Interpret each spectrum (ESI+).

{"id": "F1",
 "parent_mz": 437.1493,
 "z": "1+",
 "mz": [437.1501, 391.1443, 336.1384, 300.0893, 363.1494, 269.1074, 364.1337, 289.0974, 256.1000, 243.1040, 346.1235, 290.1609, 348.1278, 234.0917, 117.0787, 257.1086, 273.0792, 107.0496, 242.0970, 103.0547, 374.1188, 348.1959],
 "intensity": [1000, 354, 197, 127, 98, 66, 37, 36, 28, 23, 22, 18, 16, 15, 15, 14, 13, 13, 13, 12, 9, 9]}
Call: Ion C27H21N2O4+, likely [M+H]+ of C27H20N2O4; structure open. Retention 428 s.
Assigned peaks: 234.0917 = C16H12NO+; 269.1074 = C19H13N2+; 289.0974 = C18H13N2O2+; 300.0893 = C19H12N2O2+•; 336.1384 = C24H18NO+; 346.1235 = C25H16NO+; 363.1494 = C25H19N2O+; 364.1337 = C25H18NO2+; 391.1443 = C26H19N2O2+; 437.1501 = C27H21N2O4+ (precursor)

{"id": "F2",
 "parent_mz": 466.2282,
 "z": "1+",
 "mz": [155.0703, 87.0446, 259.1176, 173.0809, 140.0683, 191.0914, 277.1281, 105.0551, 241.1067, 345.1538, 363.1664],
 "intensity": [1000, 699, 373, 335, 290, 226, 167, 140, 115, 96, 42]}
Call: [M+NH4]+ of C20H32O11, probably CC(O)CC(=O)OC(C)CC(=O)OC(C)CC(=O)OC(C)CC(=O)OC(C)CC(=O)O. Class: Carboxylic acids and derivatives. Retention 432 s.
Assigned peaks: 87.0446 = C4H7O2+; 105.0551 = C4H9O3+; 155.0703 = C8H11O3+; 173.0809 = C8H13O4+; 191.0914 = C8H15O5+; 241.1067 = C12H17O5+; 259.1176 = C12H19O6+; 277.1281 = C12H21O7+; 345.1538 = C16H25O8+; 363.1664 = C16H27O9+
Chance of each structure for C20H32O11 [M+NH4]+: CC(O)CC(=O)OC(C)CC(=O)OC(C)CC(=O)OC(C)CC(=O)OC(C)CC(=O)O 74%; not listed 26%

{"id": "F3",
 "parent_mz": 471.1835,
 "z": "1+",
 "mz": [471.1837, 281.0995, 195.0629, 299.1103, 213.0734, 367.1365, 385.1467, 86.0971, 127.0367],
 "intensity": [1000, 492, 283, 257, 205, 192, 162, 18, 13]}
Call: [M+Na]+ of C20H32O11, probably CC(O)CC(=O)OC(C)CC(=O)OC(C)CC(=O)OC(C)CC(=O)OC(C)CC(=O)O. Retention 433 s.
Assigned peaks: 195.0629 = C8H12NaO4+; 213.0734 = C8H14NaO5+; 281.0995 = C12H18NaO6+; 299.1103 = C12H20NaO7+; 367.1365 = C16H24NaO8+; 385.1467 = C16H26NaO9+; 471.1837 = C20H32NaO11+ (precursor)
Chance of each structure for C20H32O11 [M+Na]+: CC(O)CC(=O)OC(C)CC(=O)OC(C)CC(=O)OC(C)CC(=O)OC(C)CC(=O)O 78%; not listed 22%

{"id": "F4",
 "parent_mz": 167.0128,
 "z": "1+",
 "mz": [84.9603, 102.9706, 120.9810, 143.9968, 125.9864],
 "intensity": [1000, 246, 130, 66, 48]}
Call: Reads as inorganic or metal-containing ion. Retention 440 s.

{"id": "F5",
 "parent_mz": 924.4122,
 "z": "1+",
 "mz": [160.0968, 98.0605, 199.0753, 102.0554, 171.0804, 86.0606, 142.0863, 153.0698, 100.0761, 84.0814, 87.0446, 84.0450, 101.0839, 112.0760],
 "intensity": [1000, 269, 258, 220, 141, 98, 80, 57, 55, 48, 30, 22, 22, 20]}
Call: Low-mass fragments fit 160.0968 C7H14NO3+, 142.0863 C7H12NO2+, 102.0554 C4H8NO2+, 100.0761 C5H10NO+, 98.0605 C5H8NO+, 86.0606 C4H8NO+. Retention 444 s.

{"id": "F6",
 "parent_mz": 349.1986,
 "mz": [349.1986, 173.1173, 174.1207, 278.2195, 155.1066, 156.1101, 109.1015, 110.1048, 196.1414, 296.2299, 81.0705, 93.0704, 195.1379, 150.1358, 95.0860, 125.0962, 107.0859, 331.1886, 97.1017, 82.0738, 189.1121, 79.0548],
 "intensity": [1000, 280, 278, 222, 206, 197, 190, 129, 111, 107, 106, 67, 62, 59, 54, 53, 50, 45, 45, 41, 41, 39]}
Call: Tentatively the lipid FA 18:3;O3 (C18H30O5, [M+Na]+). This ion alone may not settle the call. Retention 444 s.
Assigned peaks: 79.0548 = C6H7+; 81.0705 = C6H9+; 93.0704 = C7H9+; 95.0860 = C7H11+; 97.1017 = C7H13+; 107.0859 = C8H11+; 109.1015 = C8H13+; 125.0962 = C8H13O+; 155.1066 = C9H15O2+; 173.1173 = C9H17O3+; 189.1121 = C9H17O4+; 195.1379 = C12H19O2+; 331.1886 = C18H28NaO4+; 349.1986 = C18H30NaO5+ (precursor)

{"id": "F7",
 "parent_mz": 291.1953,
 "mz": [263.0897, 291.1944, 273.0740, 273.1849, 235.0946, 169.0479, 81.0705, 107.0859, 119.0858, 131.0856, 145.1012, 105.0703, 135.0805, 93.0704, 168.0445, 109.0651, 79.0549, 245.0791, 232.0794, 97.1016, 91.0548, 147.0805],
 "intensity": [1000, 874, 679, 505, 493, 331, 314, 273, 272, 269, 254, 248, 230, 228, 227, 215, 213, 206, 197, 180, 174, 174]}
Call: Ion C18H27O3+, likely [M+H]+ of C18H26O3; structure open. Retention 452 s.
Assigned peaks: 79.0549 = C6H7+; 81.0705 = C6H9+; 91.0548 = C7H7+; 93.0704 = C7H9+; 97.1016 = C7H13+; 105.0703 = C8H9+; 107.0859 = C8H11+; 109.0651 = C7H9O+; 119.0858 = C9H11+; 131.0856 = C10H11+; 135.0805 = C9H11O+; 145.1012 = C11H13+; 147.0805 = C10H11O+; 273.1849 = C18H25O2+; 291.1944 = C18H27O3+ (precursor)

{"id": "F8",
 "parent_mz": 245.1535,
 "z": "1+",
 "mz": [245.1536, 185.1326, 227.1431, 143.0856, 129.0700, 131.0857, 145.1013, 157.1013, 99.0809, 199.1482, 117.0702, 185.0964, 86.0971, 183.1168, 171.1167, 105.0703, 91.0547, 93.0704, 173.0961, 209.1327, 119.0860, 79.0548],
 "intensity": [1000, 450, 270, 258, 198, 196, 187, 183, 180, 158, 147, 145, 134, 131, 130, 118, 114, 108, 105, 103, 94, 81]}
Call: Losses from the precursor: H2O to 227.1431, 2 H2O to 209.1327, CH2O2 to 199.1482, C2H4O2 to 185.1326. Low-mass fragments fit 171.1167 C13H15+, 157.1013 C12H13+, 145.1013 C11H13+, 143.0856 C11H11+, 131.0857 C10H11+, 129.0700 C10H9+, 119.0860 C9H11+, 117.0702 C9H9+, 105.0703 C8H9+, 99.0809 C6H11O+, 93.0704 C7H9+, 91.0547 C7H7+, 86.0971 C5H12N+, 79.0548 C6H7+. Possible markers: 91.0547 (benzyl or tropylium), 86.0971 (leucine or isoleucine immonium). Retention 466 s.

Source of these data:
Source given for the study: environmental samples
MS platform: Q Exactive
Study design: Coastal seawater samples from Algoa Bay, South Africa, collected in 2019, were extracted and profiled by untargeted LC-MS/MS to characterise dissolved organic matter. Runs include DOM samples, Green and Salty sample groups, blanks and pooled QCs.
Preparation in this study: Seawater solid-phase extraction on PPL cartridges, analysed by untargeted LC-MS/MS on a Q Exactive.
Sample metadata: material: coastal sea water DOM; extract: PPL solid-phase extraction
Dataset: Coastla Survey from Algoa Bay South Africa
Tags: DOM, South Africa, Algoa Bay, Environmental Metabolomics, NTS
